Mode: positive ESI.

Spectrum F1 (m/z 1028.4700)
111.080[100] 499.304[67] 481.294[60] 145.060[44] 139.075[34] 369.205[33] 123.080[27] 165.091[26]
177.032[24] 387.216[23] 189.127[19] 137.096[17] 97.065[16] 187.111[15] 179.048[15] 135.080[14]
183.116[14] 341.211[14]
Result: Small ions: 145.060 C5H9N2O3+, 111.080 C7H11O+, 97.065 C6H9O+. Retention time: 181 s.

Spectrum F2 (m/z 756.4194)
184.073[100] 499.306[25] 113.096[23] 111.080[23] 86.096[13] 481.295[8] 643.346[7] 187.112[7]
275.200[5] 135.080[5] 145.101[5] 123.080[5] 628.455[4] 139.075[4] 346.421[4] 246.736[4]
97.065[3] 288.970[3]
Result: Small ions: 113.096 C7H13O+, 111.080 C7H11O+, 86.096 C5H12N+. Retention time: 174 s.

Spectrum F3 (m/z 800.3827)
683.338[100] 800.379[49](precursor) 499.303[36] 351.142[29] 111.080[18](C7H11O+) 481.293[16] 587.283[5] 217.122[5](C14H17O2+)
387.214[5] 181.007[4] 105.145[3] 209.859[3]
Result: Best ion formula, uncertain: C40H59NNaO14+. Another ion of the same compound would help confirm this. Confidence 0.61. Retention time: 170 s.

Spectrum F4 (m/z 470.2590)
123.117[100](C9H15+) 81.070[71](C6H9+) 141.127[61](C9H17O+) 109.101[8](C8H13+) 159.138[5](C9H19O2+) 85.029[5](C4H5O2+) 97.029[3] 115.039[3]
79.054[2] 151.112[2] 83.086[2] 133.049[2]
Result: Best ion formula, uncertain: C20H40NO11+. Confidence 0.73. Retention time: 169 s.

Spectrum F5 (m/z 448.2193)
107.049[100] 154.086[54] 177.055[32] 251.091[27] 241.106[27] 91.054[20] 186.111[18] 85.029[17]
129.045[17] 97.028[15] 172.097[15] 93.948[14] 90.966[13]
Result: Small ions: 172.097 C8H14NO3+, 129.045 C8H5N2+, 107.049 C7H7O+, 97.028 C5H5O2+, 91.054 C7H7+, 85.029 C4H5O2+. Possible markers: 91.054 (benzyl or tropylium). Tentative formulas, best first: C21H30N5O6+ (89% of fragment height). Retention time: 109 s.

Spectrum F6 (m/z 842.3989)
499.304[100](C30H43O6+) 111.080[82](C7H11O+) 481.294[52](C30H41O5+) 139.075[29](C8H11O2+) 369.205[27](C23H29O4+) 387.216[26](C23H31O5+) 174.058[21](C7H12NO2S+) 165.091[20](C10H13O2+)
123.080[19](C8H11O+) 602.313[18] 661.357[16] 189.127[15](C13H17O+) 680.345[12](C35H54NO10S+) 137.096[12](C9H13O+) 187.111[12](C13H15O+) 183.116[12](C14H15+)
135.080[12](C9H11O+) 97.065[11](C6H9O+)
Result: Best ion formula, uncertain: C41H64NO15S+. Confidence 0.69. Retention time: 179 s.

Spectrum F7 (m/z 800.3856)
499.304[100](C30H43O6+) 111.080[58](C7H11O+) 800.382[48](precursor) 481.294[39](C30H41O5+) 683.340[22](C38H51O11+) 387.216[19](C23H31O5+) 122.027[19](C3H8NO2S+) 139.075[19](C8H11O2+)
369.206[18](C23H29O4+) 165.091[14](C10H13O2+) 123.080[14](C8H11O+) 183.116[10](C14H15+) 351.141[10](C22H23O2S+) 661.357[9] 187.111[9](C13H15O+) 189.127[9](C13H17O+)
135.080[8](C9H11O+) 283.168[8](C19H23O2+)
Result: Likely formula C39H61NO14S ([M+H]+, ion C39H62NO14S+). Likely class: Steroids and steroid derivatives. Confidence 0.76. Retention time: 166 s.
Ranked candidates for C39H61NO14S [M+H]+: CC1(C)C(=O)C(OC2OC(CO)C(O)C(O)C2O)CC2C1=CCC1C2(C)C(=O)CC2(C)C(C(C)(O)C(=O)CC(SCC(N)C(=O)O)C(C)(C)O)C(O)CC12C (in silico): 14%; none of these: 86%

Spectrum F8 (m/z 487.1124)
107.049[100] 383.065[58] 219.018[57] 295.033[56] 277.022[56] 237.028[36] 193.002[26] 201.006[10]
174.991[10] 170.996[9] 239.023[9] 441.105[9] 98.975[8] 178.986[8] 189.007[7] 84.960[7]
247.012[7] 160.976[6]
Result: Small ions: 107.049 C7H7O+. Tentative formulas, best first: C18H23N4O10S+ (94% of fragment height). Retention time: 97 s.

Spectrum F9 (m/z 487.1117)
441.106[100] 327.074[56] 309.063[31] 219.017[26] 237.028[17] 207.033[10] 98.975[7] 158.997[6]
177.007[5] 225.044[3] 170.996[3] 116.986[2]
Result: Reads as metal adduct ion. Confidence 0.55. Retention time: 109 s.

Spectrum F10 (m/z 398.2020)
85.028[100](C4H5O2+) 145.049[76](C6H9O4+) 97.028[69](C5H5O2+) 127.039[53](C6H7O3+) 133.049[42](C5H9O4+) 115.039[42](C5H7O3+) 163.060[23](C6H11O5+) 259.081[16]
241.070[12] 109.028[10](C6H5O2+) 201.112[10](C10H17O4+) 295.101[9](C11H19O9+) 223.060[8] 231.122[7](C11H19O5+) 99.044[6](C5H7O2+) 81.034[6](C5H5O+)
183.101[6](C10H15O3+) 111.080[5](C7H11O+)
Result: Tentatively C=C(C)CCOC1OC(COC2OCC(O)C(O)C2O)C(O)C(O)C1O or a related isomer (C16H28O10, [M+NH4]+). Confidence 0.52. Retention time: 106 s.
Ranked candidates for C16H28O10 [M+NH4]+: C=C(C)CCOC1OC(COC2OCC(O)C(O)C2O)C(O)C(O)C1O: 8%; C=C(C)CCOC1OC(COC2OC(CO)C(O)C2O)C(O)C(O)C1O: 5%; CCC=CCOC1OC(COC2OCC(O)C(O)C2O)C(O)C(O)C1O: 5%; none of these: 82%

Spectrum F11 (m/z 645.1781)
645.179[100](precursor) 377.082[43](C16H18NaO9+) 107.049[20](C7H7O+) 173.012[10] 257.032[6] 233.034[5] 191.024[4] 458.095[3]
636.331[3] 201.764[3] 114.062[3] 97.012[3](CH5O5+) 219.018[3] 100.041[3]
Result: Best ion formula, uncertain: C29H34NaO15+. Confidence 0.60. Retention time: 124 s.

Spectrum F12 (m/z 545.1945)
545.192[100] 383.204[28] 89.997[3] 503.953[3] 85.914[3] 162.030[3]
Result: Not annotated. Retention time: 141 s.

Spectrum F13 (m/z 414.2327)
85.028[100](C4H5O2+) 121.028[87](C7H5O2+) 145.049[79](C6H9O4+) 97.028[57](C5H5O2+) 127.039[48](C6H7O3+) 133.049[36](C5H9O4+) 115.039[31](C5H7O3+) 163.060[16](C6H11O5+)
109.028[8](C6H5O2+) 259.081[8] 241.070[7] 223.061[6] 91.039[5](C3H7O3+) 99.044[5](C5H7O2+) 265.165[4] 193.049[4]
87.044[4] 81.034[3]
Result: Tentatively hexyl 6-O-pentopyranosylhexopyranoside, CCCCCCOC1OC(COC2OCC(O)C(O)C2O)C(O)C(O)C1O or a related isomer (C17H32O10, [M+NH4]+). Confidence 0.53. Retention time: 141 s.
Ranked candidates for C17H32O10 [M+NH4]+: hexyl 6-O-pentopyranosylhexopyranoside, CCCCCCOC1OC(COC2OCC(O)C(O)C2O)C(O)C(O)C1O: 42%; 1-Hexanol arabinosylglucoside, CCCCCCOC1OC(COC2OC(CO)C(O)C2O)C(O)C(O)C1O: 9%; none of these: 49%

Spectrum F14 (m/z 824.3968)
499.303[100] 111.080[75](C7H11O+) 481.291[52] 824.398[38](precursor) 369.206[35] 387.216[31] 139.075[31](C8H11O2+) 145.060[29](C5H9N2O3+)
162.022[25](C5H8NO3S+) 165.090[25](C10H13O2+) 123.080[22](C8H11O+) 179.049[13] 187.112[13](C13H15O+) 97.065[11](C6H9O+) 323.198[10] 439.282[10]
177.033[10] 749.358[9](C39H57O12S+ (CH5N3O lost))
Result: Best ion formula, uncertain: C40H62N3O13S+. Confidence 0.52. Retention time: 182 s.

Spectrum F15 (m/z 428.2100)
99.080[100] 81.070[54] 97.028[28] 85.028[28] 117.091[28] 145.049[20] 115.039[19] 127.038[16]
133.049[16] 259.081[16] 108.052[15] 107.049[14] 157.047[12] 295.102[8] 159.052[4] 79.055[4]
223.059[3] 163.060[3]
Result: Small ions: 117.091 C6H13O2+, 115.039 C5H7O3+, 107.049 C7H7O+, 99.080 C6H11O+, 97.028 C5H5O2+, 85.028 C4H5O2+, 81.070 C6H9+. Retention time: 99 s.

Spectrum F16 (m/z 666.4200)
163.075[100](C10H11O2+) 239.127[26](C13H19O4+) 335.221[24](C20H31O4+) 105.033[24](C7H5O+) 117.091[9](C6H13O2+) 219.138[8](C14H19O2+) 144.065[7] 487.340[6](C30H47O5+)
85.028[6](C4H5O2+) 95.085[6](C7H11+) 127.038[6](C6H7O3+) 277.320[5] 217.157[5] 105.083[5] 327.896[5] 419.097[5]
441.339[5] 88.909[4]
Result: Likely formula C36H56O10 ([M+NH4]+, ion C36H60NO10+). This scan alone may not settle the call. Confidence 0.85. Retention time: 183 s.

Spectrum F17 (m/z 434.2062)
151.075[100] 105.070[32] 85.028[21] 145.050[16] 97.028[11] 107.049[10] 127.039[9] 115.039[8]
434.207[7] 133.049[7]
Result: Small ions: 127.039 C6H7O3+, 115.039 C5H7O3+, 105.070 C8H9+, 97.028 C5H5O2+, 85.028 C4H5O2+. Retention time: 136 s.

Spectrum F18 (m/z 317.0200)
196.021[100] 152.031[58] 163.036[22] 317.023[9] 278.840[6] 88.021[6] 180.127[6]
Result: Tentative formulas, best first: C12H10N2NaO5S+ (84% of fragment height). Retention time: 117 s.

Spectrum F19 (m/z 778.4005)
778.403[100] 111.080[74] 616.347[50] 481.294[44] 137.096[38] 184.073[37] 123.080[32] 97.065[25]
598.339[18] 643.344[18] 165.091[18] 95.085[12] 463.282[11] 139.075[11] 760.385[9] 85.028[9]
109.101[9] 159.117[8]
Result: Precursor loses C6H10O5 to 616.347, C6H12O6 to 598.339. Small ions: 165.091 C10H13O2+, 159.117 C12H15+, 137.096 C9H13O+, 123.080 C8H11O+, 111.080 C7H11O+, 109.101 C8H13+, 97.065 C6H9O+, 95.085 C7H11+, 85.028 C4H5O2+. Retention time: 171 s.

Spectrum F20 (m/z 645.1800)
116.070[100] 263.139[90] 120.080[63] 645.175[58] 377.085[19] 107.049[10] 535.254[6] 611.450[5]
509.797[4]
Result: Small ions: 120.080 C8H10N+, 116.070 C5H10NO2+. Possible markers: 120.080 (phenylalanine immonium). Retention time: 117 s.

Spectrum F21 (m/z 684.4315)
389.268[100](C24H37O4+) 353.247[75](C24H33O2+) 371.258[59](C24H35O3+) 237.147[42] 219.138[37](C14H19O2+) 179.143[36](C12H19O+) 83.049[35](C5H7O+) 173.132[28](C13H17+)
335.236[20](C24H31O+) 95.086[14](C7H11+) 161.132[14](C12H17+) 135.117[14](C10H15+) 107.085[13](C8H11+) 159.117[13](C12H15+) 137.096[13](C9H13O+) 161.096[12](C11H13O+)
99.080[11](C6H11O+) 179.107[11](C11H15O2+)
Result: Likely formula C36H58O11 ([M+NH4]+, ion C36H62NO11+). Confidence 0.88. Retention time: 164 s.

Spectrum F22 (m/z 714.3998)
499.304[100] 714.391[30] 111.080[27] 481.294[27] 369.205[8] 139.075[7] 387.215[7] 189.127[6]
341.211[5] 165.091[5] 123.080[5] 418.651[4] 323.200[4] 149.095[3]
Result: Likely formula C36H56O13 ([M+NH4]+, ion C36H60NO13+). Much of the strong signal is not assigned to this ion. Retention time: 180 s.

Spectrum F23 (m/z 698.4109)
483.310[100] 501.320[81](C30H45O6+) 111.080[52](C7H11O+) 465.299[44] 139.075[37](C8H11O2+) 137.096[33](C9H13O+) 123.080[32](C8H11O+) 95.049[30](C6H7O+)
97.065[26](C6H9O+) 113.060[24](C6H9O2+) 447.288[22] 165.091[21](C10H13O2+) 159.117[19](C12H15+) 171.116[18](C13H15+) 107.085[18](C8H11+) 173.132[16](C13H17+)
151.111[16](C10H15O+) 109.101[16](C8H13+)
Result: The ion is C36H60NO12+. Likely class: Steroids and steroid derivatives. Confidence 0.95. Retention time: 167 s.

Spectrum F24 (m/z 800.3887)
499.304[100](C30H43O6+) 111.080[49](C7H11O+) 481.294[41](C30H41O5+) 369.206[21](C23H29O4+) 139.075[19](C8H11O2+) 387.216[19](C23H31O5+) 165.091[13](C10H13O2+) 638.335[13](C33H52NO9S+)
123.080[12](C8H11O+) 122.027[10](C3H8NO2S+) 97.065[8](C6H9O+) 602.313[8] 341.210[8](C22H29O3+) 187.111[8](C13H15O+) 323.200[8](C22H27O2+) 189.127[8](C13H17O+)
183.117[7](C14H15+) 315.195[7](C20H27O3+)
Result: Likely formula C39H61NO14S ([M+H]+, ion C39H62NO14S+). Confidence 0.76. Retention time: 162 s.
Ranked candidates for C39H61NO14S [M+H]+: CC1(C)C(=O)C(OC2OC(CO)C(O)C(O)C2O)CC2C1=CCC1C2(C)C(=O)CC2(C)C(C(C)(O)C(=O)CC(SCC(N)C(=O)O)C(C)(C)O)C(O)CC12C (in silico): 14%; none of these: 86%

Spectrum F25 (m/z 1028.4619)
111.080[100](C7H11O+) 177.033[32] 165.091[26](C10H13O2+) 139.075[26](C8H11O2+) 145.060[23](C5H9N2O3+) 661.355[19] 123.080[19](C8H11O+) 643.346[18]
162.022[17](C5H8NO3S+) 97.065[16](C6H9O+) 137.096[15](C9H13O+) 531.261[14] 369.206[13] 179.048[13] 159.117[13](C12H15+) 341.212[13]
187.111[12](C13H15O+) 135.080[11](C9H11O+)
Result: Best ion formula, uncertain: C48H74N3O19S+. This scan alone may not settle the call. Confidence 0.72. Retention time: 164 s.

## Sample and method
Organism: Cucumis melo
MS platform: Q Exactive
Preparation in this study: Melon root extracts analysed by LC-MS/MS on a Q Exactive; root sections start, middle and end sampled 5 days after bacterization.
Genotype: FZB42 bmyA mutant
Time: 5 days
Material: root, start section
Treatment: Bacillus velezensis FZB42
Study: bacterized roots
